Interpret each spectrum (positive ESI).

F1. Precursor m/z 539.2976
109.107 ... 73
119.090 ... 62 (C6H15S+)
126.025 ... 56
133.107 ... 52
145.106 ... 67 (C8H17S+)
147.120 ... 99 (C8H19S+)
149.134 ... 69 (C11H17+)
161.135 ... 122 (C9H21S+)
175.152 ... 113 (C10H23S+)
184.076 ... 223
185.138 ... 62 (C11H21S+)
187.155 ... 66
189.165 ... 67 (C14H21+)
199.148 ... 62 (C15H19+)
201.165 ... 243 (C15H21+)
203.177 ... 64
213.164 ... 66
215.183 ... 212 (C13H27S+)
222.077 ... 56
243.210 ... 104
250.112 ... 133
255.214 ... 96
283.242 ... 69
342.168 ... 56
344.190 ... 51
379.299 ... 70
381.310 ... 247 (C25H42NaO+)
424.247 ... 70
441.331 ... 623 (C27H46NaO3+ (loss of H2O4S))
442.336 ... 166
459.341 ... 999 (C27H48NaO4+ (loss of SO3))
460.345 ... 207
461.352 ... 76
504.318 ... 155
506.331 ... 376
507.324 ... 51
Identity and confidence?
Ion formula probably C27H48NaO7S+. A better scan would help confirm this. Confidence 0.87. Retention 327 s.

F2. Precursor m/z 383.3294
105.074 ... 102
107.087 ... 159 (C8H11+)
109.105 ... 154
119.087 ... 119 (C9H11+)
131.086 ... 95 (C10H11+)
135.120 ... 97
145.104 ... 226
147.123 ... 226
157.102 ... 164 (C12H13+)
159.118 ... 263 (C12H15+)
161.136 ... 175
171.121 ... 84
173.133 ... 206 (C13H17+)
183.115 ... 77 (C14H15+)
185.136 ... 163
187.147 ... 151 (C14H19+)
189.169 ... 98
197.139 ... 84
199.149 ... 316 (C15H19+)
201.168 ... 215
203.182 ... 79
213.166 ... 379 (C16H21+)
214.169 ... 85
215.176 ... 263
227.182 ... 345 (C17H23+)
239.176 ... 204
253.196 ... 211 (C19H25+)
254.203 ... 220
255.204 ... 209
257.219 ... 96
267.214 ... 92
281.227 ... 622 (C21H29+)
282.231 ... 195
283.244 ... 202 (C21H31+)
365.317 ... 999
366.325 ... 197
Which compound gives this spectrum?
C27H43O+; most likely C27H46O3 as [M+H-2H2O]+. No structure assigned. Class: Steroids and steroid derivatives. Confidence 0.78. Retention 324 s.
Possible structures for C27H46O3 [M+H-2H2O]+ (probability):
  CC(C)=CCCC(C)C1CCC2C3C(O)CC4CC(O)CCC4(C)C3CC(O)C12C (0.11)
  not listed (0.89)

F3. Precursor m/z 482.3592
95.073 ... 42
104.108 ... 565 (C5H14NO+)
107.088 ... 47
125.003 ... 183
175.157 ... 49
184.075 ... 999
185.072 ... 113
202.168 ... 41
339.291 ... 188 (C21H39O3+)
340.254 ... 41
340.294 ... 40
482.353 ... 185
Best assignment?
C24H53NO6P+; most likely C24H52NO6P as [M+H]+. No structure assigned. Class: Glycerophospholipids. Confidence 0.90. Retention 363 s.

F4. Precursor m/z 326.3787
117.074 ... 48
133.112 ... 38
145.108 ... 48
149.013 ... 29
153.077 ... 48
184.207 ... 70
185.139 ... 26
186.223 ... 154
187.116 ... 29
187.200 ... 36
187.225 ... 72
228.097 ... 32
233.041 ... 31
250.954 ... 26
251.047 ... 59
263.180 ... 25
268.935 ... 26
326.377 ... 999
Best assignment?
Likely Didecyl-dimethylammonium, CCCCCCCCCC[N+](C)(C)CCCCCCCCCC or a close isomer (C22H48N, [M]+). Retention 376 s.

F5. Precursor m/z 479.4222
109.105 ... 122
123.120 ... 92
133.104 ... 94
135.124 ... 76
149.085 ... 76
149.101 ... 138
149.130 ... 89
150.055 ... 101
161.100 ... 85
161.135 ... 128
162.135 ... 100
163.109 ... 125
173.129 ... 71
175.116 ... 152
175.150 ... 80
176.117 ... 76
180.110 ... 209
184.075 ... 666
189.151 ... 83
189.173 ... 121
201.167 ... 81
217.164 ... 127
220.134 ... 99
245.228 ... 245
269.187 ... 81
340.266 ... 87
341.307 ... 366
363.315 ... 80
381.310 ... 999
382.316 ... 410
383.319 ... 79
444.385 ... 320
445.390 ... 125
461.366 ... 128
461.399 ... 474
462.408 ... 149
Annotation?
Neutral losses: H2O + NH3 to 444.385. Retention 377 s.

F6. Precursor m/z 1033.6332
365.319 ... 144 (C27H41+)
366.325 ... 42
383.330 ... 352 (C27H43O+)
384.334 ... 110
401.338 ... 274 (C27H45O2+)
402.344 ... 88
463.287 ... 999
464.292 ... 324
465.290 ... 79
481.297 ... 977
482.299 ... 300
483.300 ... 90
499.305 ... 47
517.316 ... 51
Identity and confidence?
Ion formula probably C54H97O14S2+. Class: Steroids and steroid derivatives. Confidence 0.83. Retention 322 s.

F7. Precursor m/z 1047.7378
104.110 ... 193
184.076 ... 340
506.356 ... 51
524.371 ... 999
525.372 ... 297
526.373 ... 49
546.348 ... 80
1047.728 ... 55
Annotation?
Ion formula C52H109N2O14P2+; adduct and structure open. Much of the strong signal is not assigned to this ion. Retention 386 s.

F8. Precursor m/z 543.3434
104.111 ... 388
146.984 ... 133 (C4H4O4P+)
184.074 ... 82
341.306 ... 135
487.277 ... 999 (C20H44N2O9P+ (loss of C4H8))
488.279 ... 130
506.358 ... 54
Identity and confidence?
A weak lead: LPS 18:0, C24H48NO9P, [M+NH4]+. This ion alone may not settle the call. Confidence 0.52. Retention 386 s.

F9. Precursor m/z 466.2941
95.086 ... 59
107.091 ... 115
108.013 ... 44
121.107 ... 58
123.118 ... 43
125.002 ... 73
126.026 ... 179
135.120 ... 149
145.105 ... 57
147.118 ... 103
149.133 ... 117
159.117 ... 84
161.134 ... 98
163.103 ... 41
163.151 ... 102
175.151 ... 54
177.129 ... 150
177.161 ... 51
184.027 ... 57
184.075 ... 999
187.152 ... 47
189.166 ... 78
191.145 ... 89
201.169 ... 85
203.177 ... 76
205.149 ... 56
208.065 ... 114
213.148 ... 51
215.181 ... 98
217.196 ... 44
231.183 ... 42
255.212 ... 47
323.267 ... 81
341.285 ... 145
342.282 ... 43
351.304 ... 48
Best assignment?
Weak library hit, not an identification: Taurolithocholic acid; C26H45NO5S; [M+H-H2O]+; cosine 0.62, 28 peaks. By mass alone: 159.117 C12H15+, 149.133 C11H17+, 147.118 C11H15+, 95.086 C7H11+. Retention 318 s.

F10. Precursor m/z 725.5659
255.211 ... 999 (C19H27+)
256.214 ... 213
273.221 ... 117 (C19H29O+)
309.258 ... 252 (C23H33+)
310.260 ... 55
327.268 ... 483 (C23H35O+)
328.271 ... 101
345.278 ... 224 (C23H37O2+)
346.280 ... 50
What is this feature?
Ion formula probably C46H77O6+. Confidence 0.88. Retention 332 s.

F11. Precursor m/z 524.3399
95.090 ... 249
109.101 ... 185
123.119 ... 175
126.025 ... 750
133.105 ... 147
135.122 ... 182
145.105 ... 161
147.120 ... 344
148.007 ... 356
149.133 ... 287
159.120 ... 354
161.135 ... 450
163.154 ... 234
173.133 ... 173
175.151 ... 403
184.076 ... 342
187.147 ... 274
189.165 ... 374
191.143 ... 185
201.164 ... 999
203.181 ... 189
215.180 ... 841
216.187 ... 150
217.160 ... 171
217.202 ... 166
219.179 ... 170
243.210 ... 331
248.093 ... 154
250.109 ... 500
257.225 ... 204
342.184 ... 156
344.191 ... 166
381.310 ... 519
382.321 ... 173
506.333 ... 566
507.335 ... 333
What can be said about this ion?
Neutral losses: H2O to 506.333. By mass alone: 149.133 C11H17+. Retention 325 s.

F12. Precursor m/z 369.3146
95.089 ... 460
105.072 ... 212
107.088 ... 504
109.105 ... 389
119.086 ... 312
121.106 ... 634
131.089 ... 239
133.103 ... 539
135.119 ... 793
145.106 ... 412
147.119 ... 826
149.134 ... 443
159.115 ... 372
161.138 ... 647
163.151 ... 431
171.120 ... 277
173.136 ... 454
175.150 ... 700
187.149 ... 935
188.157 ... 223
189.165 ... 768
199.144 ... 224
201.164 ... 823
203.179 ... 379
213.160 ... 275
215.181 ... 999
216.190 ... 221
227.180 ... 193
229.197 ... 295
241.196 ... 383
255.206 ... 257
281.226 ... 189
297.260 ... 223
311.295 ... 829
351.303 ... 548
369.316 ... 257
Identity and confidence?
Ion formula C26H41O+; adduct and structure open. A better scan would help confirm this. Much of the strong signal is not assigned to this ion. Retention 392 s.

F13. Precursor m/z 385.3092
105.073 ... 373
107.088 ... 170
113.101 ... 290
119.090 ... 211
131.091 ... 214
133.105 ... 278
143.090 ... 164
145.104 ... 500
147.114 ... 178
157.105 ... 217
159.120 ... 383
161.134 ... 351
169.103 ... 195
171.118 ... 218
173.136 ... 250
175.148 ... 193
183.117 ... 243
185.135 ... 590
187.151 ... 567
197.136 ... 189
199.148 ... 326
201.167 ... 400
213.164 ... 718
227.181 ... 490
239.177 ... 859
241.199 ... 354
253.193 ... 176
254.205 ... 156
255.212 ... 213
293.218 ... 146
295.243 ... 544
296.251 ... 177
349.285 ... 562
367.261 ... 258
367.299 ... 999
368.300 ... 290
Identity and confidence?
Ion formula C26H41O2+; adduct and structure open. A better scan would help confirm this. Much of the strong signal is not assigned to this ion. Retention 345 s.

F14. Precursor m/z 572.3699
104.107 ... 293 (C5H14NO+)
107.085 ... 57 (C8H11+)
124.999 ... 92 (C2H6O4P+)
143.018 ... 61
146.983 ... 180 (C4H4O4P+)
184.076 ... 999 (C12H10NO+)
193.111 ... 58
201.020 ... 59
216.073 ... 57
216.975 ... 59
242.096 ... 54
250.990 ... 55
294.995 ... 55
306.057 ... 58
313.274 ... 57 (C19H37O3+)
396.843 ... 54
411.960 ... 54
511.202 ... 119
511.275 ... 550
511.366 ... 56
512.286 ... 200
570.341 ... 90
572.366 ... 54 (C30H55NO7P+ precursor)
Identity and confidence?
C30H55NO7P+; most likely C30H54NO7P as [M+H]+. No structure assigned. Class: Glycerophospholipids. Confidence 0.86. Retention 371 s.

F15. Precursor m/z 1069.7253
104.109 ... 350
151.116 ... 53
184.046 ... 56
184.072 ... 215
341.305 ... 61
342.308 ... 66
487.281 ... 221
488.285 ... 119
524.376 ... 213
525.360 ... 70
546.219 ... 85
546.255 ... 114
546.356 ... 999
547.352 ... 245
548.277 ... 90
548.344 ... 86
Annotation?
Ion formula C52H108N2NaO14P2+; adduct and structure open. Much of the strong signal is not assigned to this ion. Retention 388 s.

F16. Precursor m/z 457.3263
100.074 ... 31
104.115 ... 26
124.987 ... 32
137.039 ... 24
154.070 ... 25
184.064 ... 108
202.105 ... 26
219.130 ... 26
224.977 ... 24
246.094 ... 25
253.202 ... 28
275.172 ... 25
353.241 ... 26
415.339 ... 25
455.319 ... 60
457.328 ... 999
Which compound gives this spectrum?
Ion formula probably C29H45O4+. A better scan would help confirm this. Retention 340 s.

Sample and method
Source given for the study: animalia
Mass spectrometer: maXis
Preparation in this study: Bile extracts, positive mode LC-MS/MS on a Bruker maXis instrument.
Material: bile
Method: positive mode LC-MS/MS, maXis
Study: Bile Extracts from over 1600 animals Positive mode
